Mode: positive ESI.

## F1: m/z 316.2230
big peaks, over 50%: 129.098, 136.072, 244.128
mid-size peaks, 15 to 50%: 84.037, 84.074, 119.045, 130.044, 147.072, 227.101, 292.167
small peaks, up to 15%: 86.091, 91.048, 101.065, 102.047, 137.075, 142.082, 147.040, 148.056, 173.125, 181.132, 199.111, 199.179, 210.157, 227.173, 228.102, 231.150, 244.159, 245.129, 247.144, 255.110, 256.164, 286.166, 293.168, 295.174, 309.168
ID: Ion formula C15H30N3O4+; adduct and structure open. This scan alone may not settle the call. Some main peaks are unassigned, so the spectrum may be mixed. Elutes at 1.7 min.

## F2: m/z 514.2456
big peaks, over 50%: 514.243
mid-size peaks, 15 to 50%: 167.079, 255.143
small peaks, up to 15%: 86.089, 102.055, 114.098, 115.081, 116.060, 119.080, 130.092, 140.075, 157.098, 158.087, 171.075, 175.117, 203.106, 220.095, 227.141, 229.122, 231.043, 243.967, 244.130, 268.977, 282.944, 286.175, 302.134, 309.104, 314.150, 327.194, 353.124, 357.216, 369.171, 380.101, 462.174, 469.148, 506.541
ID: Ion C21H36N7O6S+, likely [M+H]+ of C21H35N7O6S; structure open. This scan alone may not settle the call. Elutes at 1.7 min.
Fragment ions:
- m/z 102.055 C4H8NO2+
- m/z 119.080 C4H11N2O2+
- m/z 255.143 C11H19N4O3+
- m/z 309.104 C18H17N2OS+
- m/z 353.124 C10H21N6O6S+
- m/z 380.101 C17H20N2O6S+•
- m/z 514.243 C21H36N7O6S+ precursor

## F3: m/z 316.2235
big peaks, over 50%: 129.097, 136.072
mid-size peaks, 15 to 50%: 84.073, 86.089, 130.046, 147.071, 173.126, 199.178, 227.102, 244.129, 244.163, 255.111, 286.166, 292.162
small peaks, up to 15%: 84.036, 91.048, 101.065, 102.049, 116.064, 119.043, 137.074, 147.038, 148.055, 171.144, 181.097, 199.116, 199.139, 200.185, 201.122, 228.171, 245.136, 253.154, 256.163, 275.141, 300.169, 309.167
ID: Ion formula C15H30N3O4+; adduct and structure open. This scan alone may not settle the call. Some main peaks are unassigned, so the spectrum may be mixed. Elutes at 1.7 min.

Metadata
Organism listed for the study: Homo sapiens
MS platform: maXis
Study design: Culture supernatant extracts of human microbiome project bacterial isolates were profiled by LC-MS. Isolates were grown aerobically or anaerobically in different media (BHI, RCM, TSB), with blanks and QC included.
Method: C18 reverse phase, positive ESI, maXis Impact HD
Setting: aerobic
Strain: Enterococcus faecalis TX0104
Extract: SPE, 100% methanol elution
Medium: tryptic soy broth
Material: culture supernatant
Dataset: HMP cultures full set
Repository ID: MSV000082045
